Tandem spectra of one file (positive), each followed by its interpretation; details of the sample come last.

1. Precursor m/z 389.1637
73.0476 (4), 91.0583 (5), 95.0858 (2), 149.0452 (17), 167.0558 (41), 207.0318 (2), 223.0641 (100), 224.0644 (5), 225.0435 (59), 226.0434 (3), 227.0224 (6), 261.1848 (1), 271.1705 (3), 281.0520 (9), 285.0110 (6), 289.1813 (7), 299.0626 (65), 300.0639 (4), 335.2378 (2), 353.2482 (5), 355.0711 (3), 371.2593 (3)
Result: Reads as siloxane background ion. Confidence 0.95. Retention 17.8 min.

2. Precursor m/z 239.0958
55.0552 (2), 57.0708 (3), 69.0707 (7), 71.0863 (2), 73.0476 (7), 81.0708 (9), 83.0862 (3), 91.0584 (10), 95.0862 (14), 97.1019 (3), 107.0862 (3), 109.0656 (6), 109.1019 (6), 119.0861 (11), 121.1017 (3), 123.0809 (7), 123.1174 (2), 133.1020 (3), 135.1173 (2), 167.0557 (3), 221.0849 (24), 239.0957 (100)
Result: Reads as magnesium adduct ion (MgC11H19O2S+). Confidence 0.96. Retention 17.8 min.

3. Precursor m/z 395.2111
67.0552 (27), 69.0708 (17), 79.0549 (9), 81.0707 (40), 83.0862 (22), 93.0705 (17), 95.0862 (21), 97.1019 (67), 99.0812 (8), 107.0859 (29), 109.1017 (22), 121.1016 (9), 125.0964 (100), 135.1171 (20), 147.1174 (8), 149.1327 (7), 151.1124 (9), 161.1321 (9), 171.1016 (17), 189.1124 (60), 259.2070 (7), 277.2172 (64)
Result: Best ion formula, uncertain: C18H35O7S+. Another ion of the same compound would help confirm this. Confidence 0.68. Retention 17.8 min.

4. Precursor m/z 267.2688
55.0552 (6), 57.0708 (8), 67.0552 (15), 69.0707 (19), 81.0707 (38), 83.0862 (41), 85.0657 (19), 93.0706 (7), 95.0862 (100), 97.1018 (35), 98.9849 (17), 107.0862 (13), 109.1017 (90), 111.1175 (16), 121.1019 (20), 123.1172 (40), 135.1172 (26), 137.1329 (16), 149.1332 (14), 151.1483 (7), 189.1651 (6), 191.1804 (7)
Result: Tentatively the lipid FOH 18:2 (C18H34O, [M+H]+). Confidence 0.52. Retention 17.9 min.

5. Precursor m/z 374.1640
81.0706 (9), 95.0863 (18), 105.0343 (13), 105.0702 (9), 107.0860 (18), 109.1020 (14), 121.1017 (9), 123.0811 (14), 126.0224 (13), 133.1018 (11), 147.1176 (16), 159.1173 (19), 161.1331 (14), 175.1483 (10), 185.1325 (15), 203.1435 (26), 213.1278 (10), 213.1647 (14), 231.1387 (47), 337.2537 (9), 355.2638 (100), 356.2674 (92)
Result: Best ion formula, uncertain: C17H28NO6S+. Another ion of the same compound would help confirm this. Confidence 0.66. Retention 17.9 min.

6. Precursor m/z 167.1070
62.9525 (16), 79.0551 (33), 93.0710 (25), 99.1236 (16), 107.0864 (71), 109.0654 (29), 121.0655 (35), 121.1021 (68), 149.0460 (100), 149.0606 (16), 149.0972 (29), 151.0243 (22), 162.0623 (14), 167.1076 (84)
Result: Losses from the precursor: H2O to 149.0972, CH2O2 to 121.1021, C2H6O to 121.0655, C2H4O2 to 107.0864. Ion C10H15O2+, likely [M+H]+ of C10H14O2; structure open. Confidence 0.81. Retention 17.9 min.

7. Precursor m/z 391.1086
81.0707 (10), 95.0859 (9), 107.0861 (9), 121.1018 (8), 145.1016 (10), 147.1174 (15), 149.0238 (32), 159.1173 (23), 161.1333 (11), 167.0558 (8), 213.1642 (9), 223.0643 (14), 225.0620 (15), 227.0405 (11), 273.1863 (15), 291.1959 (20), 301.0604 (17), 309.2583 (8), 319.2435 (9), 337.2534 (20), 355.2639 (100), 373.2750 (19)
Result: By mass alone: 161.1333 C12H17+, 159.1173 C12H15+, 147.1174 C11H15+. No formula scored well. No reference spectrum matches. Retention 17.9 min.

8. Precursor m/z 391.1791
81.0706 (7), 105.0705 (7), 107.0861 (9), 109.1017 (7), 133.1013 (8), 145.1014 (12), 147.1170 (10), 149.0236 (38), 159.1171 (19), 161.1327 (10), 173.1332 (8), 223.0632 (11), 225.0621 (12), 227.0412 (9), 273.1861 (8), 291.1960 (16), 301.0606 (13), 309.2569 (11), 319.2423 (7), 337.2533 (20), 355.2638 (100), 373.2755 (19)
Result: By mass alone: 159.1171 C12H15+, 147.1170 C11H15+, 145.1014 C11H13+. No formula scored well. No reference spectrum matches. Retention 18.0 min.

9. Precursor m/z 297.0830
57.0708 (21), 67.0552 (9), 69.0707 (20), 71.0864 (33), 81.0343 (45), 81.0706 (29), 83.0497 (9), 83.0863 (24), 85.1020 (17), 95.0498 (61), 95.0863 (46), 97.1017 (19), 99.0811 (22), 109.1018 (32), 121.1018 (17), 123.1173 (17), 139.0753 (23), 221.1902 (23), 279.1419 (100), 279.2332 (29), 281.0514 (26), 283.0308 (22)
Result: By mass alone: 95.0863 C7H11+, 95.0498 C6H7O+, 81.0343 C5H5O+. No formula scored well. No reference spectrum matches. Retention 18.0 min.

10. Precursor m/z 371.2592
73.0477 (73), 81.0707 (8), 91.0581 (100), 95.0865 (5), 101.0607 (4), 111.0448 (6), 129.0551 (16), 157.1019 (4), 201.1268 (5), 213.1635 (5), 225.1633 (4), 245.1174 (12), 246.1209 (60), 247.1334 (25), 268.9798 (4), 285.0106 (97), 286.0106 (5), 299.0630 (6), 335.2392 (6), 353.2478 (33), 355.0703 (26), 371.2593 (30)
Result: Ion formula C24H35O3+; adduct and structure open. This scan alone may not settle the call. Some main peaks are unassigned, so the spectrum may be mixed. Retention 18.0 min.

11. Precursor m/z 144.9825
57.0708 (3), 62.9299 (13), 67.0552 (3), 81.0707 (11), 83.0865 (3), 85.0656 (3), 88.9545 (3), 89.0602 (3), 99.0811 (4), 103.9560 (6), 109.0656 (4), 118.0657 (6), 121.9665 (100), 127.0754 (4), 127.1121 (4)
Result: No formula scored well. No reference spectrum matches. Retention 18.0 min.

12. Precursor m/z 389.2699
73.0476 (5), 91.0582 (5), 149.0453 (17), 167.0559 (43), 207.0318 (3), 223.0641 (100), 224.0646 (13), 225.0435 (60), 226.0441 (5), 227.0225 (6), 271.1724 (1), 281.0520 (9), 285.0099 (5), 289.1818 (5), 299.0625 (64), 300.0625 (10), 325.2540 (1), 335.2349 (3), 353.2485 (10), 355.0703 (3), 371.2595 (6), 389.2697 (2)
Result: Reads as siloxane background ion. Confidence 0.95. Retention 18.0 min.

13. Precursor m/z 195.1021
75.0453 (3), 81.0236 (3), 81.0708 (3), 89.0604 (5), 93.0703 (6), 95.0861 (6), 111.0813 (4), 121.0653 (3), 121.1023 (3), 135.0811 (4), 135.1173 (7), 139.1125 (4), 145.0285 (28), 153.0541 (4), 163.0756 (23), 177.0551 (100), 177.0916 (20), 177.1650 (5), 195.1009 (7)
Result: Losses from the precursor: H2O to 177.0916, CH4O to 163.0756. Ion formula C11H15O3+; adduct and structure open. May be an in-source fragment. Some main peaks are unassigned, so the spectrum may be mixed. Retention 18.0 min.

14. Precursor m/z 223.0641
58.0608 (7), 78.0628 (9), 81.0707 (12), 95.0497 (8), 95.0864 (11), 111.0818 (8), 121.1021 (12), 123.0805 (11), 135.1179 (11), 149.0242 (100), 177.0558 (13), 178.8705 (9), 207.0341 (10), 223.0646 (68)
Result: By mass alone: 95.0864 C7H11+, 95.0497 C6H7O+, 81.0707 C6H9+. No formula scored well. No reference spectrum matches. Retention 18.1 min.

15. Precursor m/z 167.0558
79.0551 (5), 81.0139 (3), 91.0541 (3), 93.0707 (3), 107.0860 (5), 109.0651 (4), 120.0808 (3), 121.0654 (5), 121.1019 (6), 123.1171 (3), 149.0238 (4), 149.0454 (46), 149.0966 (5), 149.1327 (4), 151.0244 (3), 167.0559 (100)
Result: Reads as siloxane background ion. Confidence 0.95. Retention 18.1 min.

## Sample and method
Organism: Mus musculus
Acquired on: Q-Exactive
Study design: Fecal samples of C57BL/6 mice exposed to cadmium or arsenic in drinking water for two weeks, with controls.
Strain: C57BL/6
Method: nanoLC Q-Exactive positive DDA
Time: 2 weeks exposure
Medium: drinking water
Material: feces
Data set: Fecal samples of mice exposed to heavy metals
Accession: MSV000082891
